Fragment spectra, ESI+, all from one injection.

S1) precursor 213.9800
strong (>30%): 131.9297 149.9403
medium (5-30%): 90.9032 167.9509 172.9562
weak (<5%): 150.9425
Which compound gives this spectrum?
Reads as inorganic or metal-containing ion. (p = 0.80). Retention time: 10.5 min.

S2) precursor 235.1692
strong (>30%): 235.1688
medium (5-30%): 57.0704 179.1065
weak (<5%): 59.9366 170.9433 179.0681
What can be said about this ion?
Likely formula C15H22O2 ([M+H]+, ion C15H23O2+). (p = 0.83). Retention time: 10.5 min.
Peak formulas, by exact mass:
  235.1688 precursor
  179.1065 C11H15O2+ loss of C4H8
  57.0704 C4H9+ loss of C11H14O2
Chance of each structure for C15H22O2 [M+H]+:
  3,5-Ditert-butyl-4-hydroxybenzaldehyde, CC(C)(C)c1cc(C=O)cc(C(C)(C)C)c1O (0.32)
  3,5-Di-tert-butylsalicylaldehyde, CC(C)(C)c1cc(C=O)c(O)c(C(C)(C)C)c1 (0.06)
  not listed (0.62)

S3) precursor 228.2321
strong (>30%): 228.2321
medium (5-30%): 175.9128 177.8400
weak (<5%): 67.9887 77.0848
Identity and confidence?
The ion is C14H30NO+. A better scan would help confirm this. Retention time: 10.6 min.

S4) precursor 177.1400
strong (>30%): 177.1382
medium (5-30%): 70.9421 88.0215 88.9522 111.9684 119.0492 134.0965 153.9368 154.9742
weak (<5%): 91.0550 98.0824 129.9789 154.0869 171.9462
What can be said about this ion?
Not annotated. Retention time: 10.6 min.

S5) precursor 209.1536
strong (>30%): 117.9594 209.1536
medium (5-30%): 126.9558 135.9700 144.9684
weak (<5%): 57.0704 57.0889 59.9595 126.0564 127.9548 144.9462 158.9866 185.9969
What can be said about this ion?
Tentative composition C13H21O2+. A better scan would help confirm this. Retention time: 10.6 min.

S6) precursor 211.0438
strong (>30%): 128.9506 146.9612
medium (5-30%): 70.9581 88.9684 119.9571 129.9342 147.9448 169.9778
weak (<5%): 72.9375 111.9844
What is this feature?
Reads as inorganic or metal-containing ion. (p = 0.80). Retention time: 10.6 min.

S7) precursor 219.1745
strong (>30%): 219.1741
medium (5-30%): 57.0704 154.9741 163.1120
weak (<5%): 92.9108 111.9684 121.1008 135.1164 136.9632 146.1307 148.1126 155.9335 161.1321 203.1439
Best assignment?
Likely formula C15H22O ([M+H]+, ion C15H23O+). (p = 0.86). Retention time: 10.6 min.
Peak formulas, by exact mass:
  219.1741 precursor
  203.1439 C14H19O+ loss of CH4
  163.1120 C11H15O+ loss of C4H8
  161.1321 C12H17+ loss of C3H6O
  121.1008 C9H13+ loss of C6H10O
  57.0704 C4H9+ loss of C11H14O
Chance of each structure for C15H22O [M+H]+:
  3,5-Di-tert-butylbenzaldehyde, CC(C)(C)c1cc(C=O)cc(C(C)(C)C)c1 (0.22)
  C=C1C=C(C(C)(C)C)C(=O)C(C(C)(C)C)=C1 (0.10)
  not listed (0.68)

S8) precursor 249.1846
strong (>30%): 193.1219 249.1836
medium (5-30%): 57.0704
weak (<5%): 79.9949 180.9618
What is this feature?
Likely formula C16H24O2 ([M+H]+, ion C16H25O2+). (p = 0.88). Retention time: 10.5 min.
Peak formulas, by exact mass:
  249.1836 precursor
  193.1219 C12H17O2+ loss of C4H8
  57.0704 C4H9+ loss of C12H16O2
Chance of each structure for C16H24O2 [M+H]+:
  3',5'-Bis(tert-butyl)-4'-hydroxyacetophenone, CC(=O)c1cc(C(C)(C)C)c(O)c(C(C)(C)C)c1 (0.36)
  2,2-dimethyl-6-pentyl-3,4-dihydrochromen-7-ol, CCCCCc1cc2c(cc1O)OC(C)(C)CC2 (0.06)
  not listed (0.58)

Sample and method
Acquired on: Q Exactive
Sample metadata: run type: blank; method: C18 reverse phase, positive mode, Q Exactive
Project: CMI - SEED - Cecum Metabolomics
Keywords: rat, cecum, SEED, CMI
